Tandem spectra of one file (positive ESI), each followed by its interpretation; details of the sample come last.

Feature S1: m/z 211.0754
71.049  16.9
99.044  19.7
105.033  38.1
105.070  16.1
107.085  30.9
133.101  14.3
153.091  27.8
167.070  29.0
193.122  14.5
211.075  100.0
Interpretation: Ion C14H11O2+, likely [M+H]+ of C14H10O2; structure open. Observed at 3.7 min.

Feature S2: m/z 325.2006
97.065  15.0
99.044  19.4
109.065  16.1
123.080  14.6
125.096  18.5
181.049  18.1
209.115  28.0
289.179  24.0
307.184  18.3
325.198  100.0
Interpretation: Mass differences fit 2 H2O to 289.179. Low-mass fragments fit 125.096 C8H13O+, 123.080 C8H11O+, 109.065 C7H9O+, 99.044 C5H7O2+, 97.065 C6H9O+. Observed at 3.7 min.

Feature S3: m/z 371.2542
81.070  7.7 <C6H9+>
123.044  21.5 <C7H7O2+>
141.102  10.8 <C7H13N2O+>
219.065  38.0
231.065  10.3
255.170  13.0 <C13H23N2O3+>
291.196  11.4 <C18H27O3+ loss of CH8N2O2>
295.201  95.9 <C16H27N2O3+ loss of C3H8O2>
353.244  49.2 <C19H33N2O4+ loss of H2O>
371.255  100.0 <precursor>
Interpretation: Tentative composition C19H35N2O5+. Observed at 3.7 min.

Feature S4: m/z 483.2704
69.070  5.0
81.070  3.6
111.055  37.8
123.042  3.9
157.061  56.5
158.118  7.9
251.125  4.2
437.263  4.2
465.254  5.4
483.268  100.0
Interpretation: Low-mass fragments fit 158.118 C8H16NO2+, 157.061 C6H9N2O3+, 111.055 C5H7N2O+, 81.070 C6H9+, 69.070 C5H9+. Observed at 3.7 min.

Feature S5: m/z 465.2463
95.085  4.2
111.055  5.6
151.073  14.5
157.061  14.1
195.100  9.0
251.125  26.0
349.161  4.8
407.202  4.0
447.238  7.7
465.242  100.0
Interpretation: Low-mass fragments fit 157.061 C6H9N2O3+, 111.055 C5H7N2O+, 95.085 C7H11+. Observed at 3.7 min.

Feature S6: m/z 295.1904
81.070  37.9 <C6H9+>
93.070  36.5 <C7H9+>
95.085  39.7 <C7H11+>
107.085  54.6 <C8H11+>
121.101  35.3
125.096  45.3 <C8H13O+>
135.117  36.5 <C10H15+>
167.106  32.4 <C10H15O2+>
209.117  49.0 <C12H17O3+ loss of C5H10O>
277.216  100.0
Interpretation: Ion formula C17H27O4+; adduct and structure open. Observed at 3.8 min.

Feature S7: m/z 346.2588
60.045  100.0 <C2H6NO+>
99.080  4.6 <C6H11O+>
139.112  5.1 <C9H15O+>
142.123  10.2 <C8H16NO+>
160.133  12.2 <C8H18NO2+>
173.117  11.0 <C9H17O3+>
196.133  7.0
211.133  10.4
232.154  4.9 <C11H22NO4+>
346.259  17.7 <precursor>
Interpretation: Tentative composition C18H36NO5+. This scan alone may not settle the call. Observed at 3.8 min.

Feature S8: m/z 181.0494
65.039  10.7 <C5H5+>
85.028  7.4 <C4H5O2+ loss of C5H4O2>
95.049  6.8 <C6H7O+ loss of C3H2O3>
97.065  6.3 <C6H9O+ loss of C3O3>
121.101  10.8
125.060  7.0 <C7H9O2+ loss of C2O2>
135.080  6.4
163.112  7.8
171.065  21.9
181.049  100.0 <precursor>
Interpretation: [M+H-H2O]+ of C9H10O5; best candidate, uncertain: Syringic acid, COc1cc(C(=O)O)cc(OC)c1O. Observed at 3.8 min.
Structure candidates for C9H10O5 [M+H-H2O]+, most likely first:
  0.56 Syringic acid, COc1cc(C(=O)O)cc(OC)c1O
  0.05 3-Hydroxy-4,5-dimethoxybenzoic acid, COc1cc(C(=O)O)cc(O)c1OC
  0.39 other

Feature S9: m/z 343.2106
59.050  60.7 <C3H7O+>
81.034  6.6 <C5H5O+>
95.086  5.5 <C7H11+>
99.044  6.2 <C5H7O2+>
107.049  11.4 <C7H7O+>
109.065  5.8 <C7H9O+>
131.049  8.3 <C9H7O+>
140.047  7.0
155.070  7.3 <C8H11O3+>
181.049  100.0 <C9H9O4+>
Interpretation: Tentative composition C18H31O6+. Another ion of the same compound would help confirm this. Observed at 3.8 min.

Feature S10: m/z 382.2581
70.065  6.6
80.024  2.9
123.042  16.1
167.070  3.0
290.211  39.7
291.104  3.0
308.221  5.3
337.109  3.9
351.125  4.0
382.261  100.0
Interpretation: Low-mass fragments fit 70.065 C4H8N+. Commonly read as 70.065 (proline immonium), though other structures fit. Observed at 3.8 min.

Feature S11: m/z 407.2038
99.044  3.2
167.068  4.7 <C7H12NaO3+>
207.100  3.3
233.115  9.6 <C12H18NaO3+>
251.125  100.0 <C12H20NaO4+>
265.141  6.9 <C13H22NaO4+>
293.135  15.4 <C14H22NaO5+>
309.168  3.0
389.192  8.5
407.201  99.5 <precursor>
Interpretation: Ion C20H32NaO7+, likely [M+Na]+ of C20H32O7; structure open. This scan alone may not settle the call. Observed at 3.9 min.

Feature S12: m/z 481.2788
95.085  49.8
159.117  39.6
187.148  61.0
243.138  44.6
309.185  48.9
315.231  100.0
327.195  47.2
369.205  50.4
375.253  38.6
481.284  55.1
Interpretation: Ranked ion formulas (unconfirmed): C26H41O8+ (score 0.61, explains 85%). The first would be C26H40O8 as [M+H]+. Assuming C26H41O8+: main product ions: 375.253 C23H35O4+, 369.205 C23H29O4+, 315.231 C21H31O2+, 243.138 C16H19O2+, 187.148 C14H19+, 159.117 C12H15+, 95.085 C7H11+. Observed at 3.9 min.

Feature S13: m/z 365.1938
95.049  2.7 <C6H7O+>
95.085  2.7 <C7H11+>
99.044  5.2 <C5H7O2+>
109.065  2.7 <C7H9O+>
123.042  2.8 <C5H8NaO2+>
135.080  2.8 <C9H11O+>
249.109  2.8 <C12H18NaO4+>
249.146  11.6 <C13H22NaO3+>
347.183  4.7 <C18H28NaO5+ loss of H2O>
365.193  100.0 <precursor>
Interpretation: Tentative composition C18H30NaO6+. Observed at 3.9 min.

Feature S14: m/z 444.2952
60.045  7.6 <C2H6NO+>
101.060  12.2 <C5H9O2+>
123.044  4.9 <C7H7O2+>
136.061  5.8
142.086  32.0 <C7H12NO2+>
160.097  100.0 <C7H14NO3+>
218.139  18.6 <C10H20NO4+>
243.139  4.8 <C16H19O2+>
372.238  22.9 <C19H34NO6+ loss of C4H8O>
444.298  28.1 <precursor>
Interpretation: Ion C23H42NO7+, likely [M+H]+ of C23H41NO7; structure open. This scan alone may not settle the call. Observed at 3.9 min.

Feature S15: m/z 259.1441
122.060  10.3 <C7H8NO+>
138.091  3.9 <C8H12NO+>
157.101  3.9 <C12H13+>
159.117  5.0 <C12H15+>
189.102  6.1 <C11H13N2O+ loss of C4H6O>
201.164  6.2
214.122  6.1 <C14H16NO+ loss of CH3NO>
216.142  5.1
231.149  82.8 <C14H19N2O+ loss of CO>
259.144  100.0 <precursor>
Interpretation: Ion C15H19N2O2+, likely [M+H]+ of C15H18N2O2; structure open. Observed at 3.9 min.

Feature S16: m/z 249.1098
81.070  7.1 <C6H9+>
93.070  8.0 <C7H9+>
107.085  12.2 <C8H11+>
119.085  7.4 <C9H11+>
121.101  8.7
145.101  6.7
163.112  10.9 <C11H15O+ loss of CH3NaO3>
189.127  7.8
231.138  8.2
249.109  100.0 <precursor>
Interpretation: Ion C12H18NaO4+, likely [M+Na]+ of C12H18O4; structure open. Observed at 3.9 min.

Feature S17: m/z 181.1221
65.039  49.4 <C5H5+>
85.028  59.8 <C4H5O2+ loss of C7H12>
93.070  54.6 <C7H9+ loss of C4H8O2>
95.085  42.0 <C7H11+ loss of C4H6O2>
107.085  44.8 <C8H11+ loss of C3H6O2>
121.101  73.9
135.117  51.0 <C10H15+ loss of CH2O2>
163.112  78.8 <C11H15O+ loss of H2O>
171.065  100.0
181.122  66.5 <precursor>
Interpretation: Ion C11H17O2+, likely [M+H]+ of C11H16O2; structure open. Observed at 3.9 min.

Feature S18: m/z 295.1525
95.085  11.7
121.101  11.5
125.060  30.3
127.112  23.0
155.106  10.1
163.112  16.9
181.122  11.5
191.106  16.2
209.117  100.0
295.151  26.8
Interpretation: Low-mass fragments fit 163.112 C11H15O+, 155.106 C9H15O2+, 127.112 C8H15O+, 125.060 C7H9O2+, 95.085 C7H11+. Observed at 4.0 min.

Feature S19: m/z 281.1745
95.086  54.1 <C7H11+>
125.096  64.3 <C8H13O+>
127.112  98.4 <C8H15O+>
155.107  51.7 <C9H15O2+>
177.091  51.9 <C11H13O2+>
195.101  49.4 <C11H15O3+ loss of C5H10O>
211.075  100.0
223.094  89.2
245.153  50.4 <C16H21O2+ loss of 2 H2O>
281.173  54.9 <precursor>
Interpretation: Ion C16H25O4+, likely [M+H]+ of C16H24O4; structure open. Observed at 4.0 min.

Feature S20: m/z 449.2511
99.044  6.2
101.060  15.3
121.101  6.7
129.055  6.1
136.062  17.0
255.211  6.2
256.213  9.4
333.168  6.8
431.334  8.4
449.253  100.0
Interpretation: Low-mass fragments fit 136.062 C5H6N5+, 129.055 C6H9O3+, 101.060 C5H9O2+, 99.044 C5H7O2+. Commonly read as 136.062 (protonated adenine), though other structures fit. Observed at 4.0 min.

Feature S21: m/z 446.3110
60.044  7.5 <C2H6NO+>
81.070  2.8
101.060  14.1 <C5H9O2+>
130.086  2.7
136.062  63.7
142.086  32.1 <C7H12NO2+>
160.097  100.0 <C7H14NO3+>
173.118  2.9
260.186  7.6 <C13H26NO4+>
332.207  18.2 <C16H30NO6+>
Interpretation: Tentative composition C23H44NO7+. Observed at 4.0 min.
Structure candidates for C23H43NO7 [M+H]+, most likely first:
  0.33 CCC1CCC(C)C(OC2C(C)CC(C)C(OC3OCC(C)(O)C(NC)C3O)C2O)O1
  0.67 other

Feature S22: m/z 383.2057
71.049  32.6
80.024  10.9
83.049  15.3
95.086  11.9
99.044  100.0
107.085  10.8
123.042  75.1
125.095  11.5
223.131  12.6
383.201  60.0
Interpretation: Low-mass fragments fit 107.085 C8H11+, 99.044 C5H7O2+, 95.086 C7H11+, 83.049 C5H7O+, 71.049 C4H7O+. Observed at 4.1 min.

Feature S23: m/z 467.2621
85.065  15.9 <C5H9O+>
107.086  12.5 <C8H11+>
111.055  12.3
111.080  14.8 <C7H11O+>
157.061  17.9
158.118  33.2
251.125  61.2 <C12H20NaO4+>
265.140  14.0 <C13H22NaO4+>
351.178  13.8 <C17H28NaO6+>
467.262  100.0 <precursor>
Interpretation: Tentative composition C23H40NaO8+. This scan alone may not settle the call. Observed at 4.1 min.

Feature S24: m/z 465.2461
95.085  15.3 <C7H11+>
107.086  15.0 <C8H11+>
136.062  38.6
137.046  14.0
165.090  11.9 <C10H13O2+>
207.100  19.0 <C10H16NaO3+>
307.151  12.5 <C15H24NaO5+>
349.161  33.9 <C17H26NaO6+>
407.203  21.1 <C20H32NaO7+ loss of C3H6O>
465.244  100.0 <precursor>
Interpretation: Tentative composition C23H38NaO8+. This scan alone may not settle the call. Observed at 4.1 min.

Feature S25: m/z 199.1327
69.070  76.4 <C5H9+>
79.054  31.0 <C6H7+>
93.070  44.9 <C7H9+>
95.086  26.9 <C7H11+>
97.065  47.0 <C6H9O+>
107.086  39.5 <C8H11+ loss of C3H8O3>
135.117  45.0 <C10H15+ loss of CH2O2 + H2O>
143.085  55.6
157.101  100.0
171.117  39.8
Interpretation: Ion formula C11H19O3+; adduct and structure open. Observed at 4.2 min.

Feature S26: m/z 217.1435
55.055  76.6 <C4H7+>
57.034  28.2 <C3H5O+>
79.054  41.2 <C6H7+>
81.070  25.9 <C6H9+>
83.086  41.2 <C6H11+>
97.101  100.0 <C7H13+>
107.085  44.4 <C8H11+>
125.096  52.8 <C8H13O+ loss of C3H8O3>
159.117  24.3
217.143  73.6 <precursor>
Interpretation: A weak lead: MG 8:0;O, C11H22O5, [M+H-H2O]+. Observed at 4.2 min.

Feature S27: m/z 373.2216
55.055  36.0 <C4H7+>
83.086  100.0 <C6H11+>
97.101  51.1 <C7H13+>
111.080  38.8 <C7H11O+>
125.096  53.4 <C8H13O+>
129.091  17.9 <C7H13O2+>
175.096  26.3 <C8H15O4+>
189.112  26.3 <C9H17O4+>
245.138  21.4 <C12H21O5+>
373.225  22.6 <precursor>
Interpretation: Tentative composition C19H33O7+. Observed at 4.2 min.

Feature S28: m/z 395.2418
93.070  15.7 <C7H9+>
95.085  19.2 <C7H11+>
99.044  17.6 <C5H7O2+>
107.085  17.4 <C8H11+>
125.096  32.4 <C8H13O+>
127.112  30.7 <C8H15O+>
147.117  15.6 <C11H15+>
155.106  17.7 <C9H15O2+>
377.232  19.9 <C22H33O5+ loss of H2O>
395.241  100.0 <precursor>
Interpretation: Tentative composition C22H35O6+. Observed at 4.2 min.
Structure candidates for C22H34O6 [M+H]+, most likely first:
  0.23 CC1(C)OC2(CCC(C)(C3CCC(C4(C)CCC(=O)O4)O3)O2)C2(C)CCC1O2
  0.77 other

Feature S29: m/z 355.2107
83.086  68.7 <C6H11+>
97.101  56.9 <C7H13+>
107.086  34.4 <C8H11+>
111.080  44.8 <C7H11O+>
125.096  77.5 <C8H13O+>
129.091  31.1 <C7H13O2+>
175.097  36.9 <C8H15O4+>
189.112  47.3 <C9H17O4+>
293.211  44.2 <C18H29O3+ loss of CH2O3>
355.211  100.0 <precursor>
Interpretation: Tentative composition C19H31O6+. Observed at 4.2 min.

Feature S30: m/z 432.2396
139.112  37.8 <C9H15O+>
146.027  71.6 <C5H8NO2S+>
170.117  44.2 <C9H16NO2+>
242.120  30.1 <C12H20NO2S+>
256.214  32.1
276.126  30.9 <C12H22NO4S+>
293.211  100.0 <C18H29O3+>
300.125  58.3 <C14H22NO4S+>
414.229  73.0
432.245  38.1 <precursor>
Interpretation: Tentative composition C21H38NO6S+. This scan alone may not settle the call. Observed at 4.2 min.

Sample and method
Source given for the study: environmental samples
Instrument: Q Exactive
Method: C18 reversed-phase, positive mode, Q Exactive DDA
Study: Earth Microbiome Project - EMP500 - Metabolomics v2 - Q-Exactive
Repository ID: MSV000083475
